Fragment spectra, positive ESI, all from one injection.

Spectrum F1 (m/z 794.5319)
57.0340/91 "C3H5O+"
71.0863/70 "C5H11+"
83.0855/57 "C6H11+"
109.1012/54 "C8H13+"
113.1314/41 "C8H17+"
141.1610/78
211.1471/45 "C16H19+"
379.2628/61 "C26H35O2+"
398.2706/59 "C25H36NO3+"
400.2673/51 "C21H38NO6+"
466.2928/44 "C22H45NO7P+"
609.5225/107
610.5256/225
611.5391/1000 "C41H71O3+"
612.5436/223
766.5428/57
Assignment: Tentative composition C44H77NO9P+. Estimated probability 0.62. Observed at 917 s.

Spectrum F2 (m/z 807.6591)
57.0696/86 "C4H9+"
127.1469/59
184.0724/1000 "C5H15NO4P+"
185.0759/153
502.7639/56
623.5370/198 "C35H76O6P+"
624.5469/79
625.5263/59 "C33H74N2O6P+"
653.4897/57 "C33H70N2O8P+"
807.6562/223 "C44H92N2O8P+ precursor"
Assignment: Probably PC 36:0, C44H88NO8P, as [M+NH4]+. Estimated probability 0.84. Observed at 914 s.

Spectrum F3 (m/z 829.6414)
57.0703/178 "C4H9+"
60.0446/103 "C2H6NO+"
60.0820/55
71.0726/62
71.0850/68 "C5H11+"
86.0963/1000 "C5H12N+"
87.1000/73
95.0846/67 "C7H11+"
104.1066/157 "C5H14NO+"
120.9649/49
146.9818/243 "C2H5NaO4P+"
184.0724/483
264.2673/56
279.2291/60
293.2444/136
307.2602/104
646.5719/285
647.5764/199
Assignment: Ion C44H91N2NaO8P+, likely [M+Na]+ of C44H91N2O8P; structure open. A better scan would help confirm this. Estimated probability 0.82. Observed at 880 s.

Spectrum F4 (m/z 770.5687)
145.9959/43
164.0087/72
184.0728/778 "C5H15NO4P+"
185.0770/51
400.2590/58 "C21H39NO4P+"
445.2330/114 "C22H38O7P+"
446.2354/71
459.2480/46 "C23H40O7P+"
488.2743/1000 "C24H43NO7P+"
489.2780/334
490.2772/47
502.2893/409
503.2933/151
585.5229/143 "C39H69O3+"
586.5309/43
629.5509/42 "C41H73O4+"
724.5240/269 "C41H75NO7P+ loss of C2H6O"
725.5299/168
770.5650/120 "C43H81NO8P+ precursor"
Assignment: Tentative composition C43H81NO8P+. A better scan would help confirm this. Estimated probability 0.70. Observed at 865 s.

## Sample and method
Organism: Tunicata
Instrument: 6545 Q-TOF LC/MS
Preparation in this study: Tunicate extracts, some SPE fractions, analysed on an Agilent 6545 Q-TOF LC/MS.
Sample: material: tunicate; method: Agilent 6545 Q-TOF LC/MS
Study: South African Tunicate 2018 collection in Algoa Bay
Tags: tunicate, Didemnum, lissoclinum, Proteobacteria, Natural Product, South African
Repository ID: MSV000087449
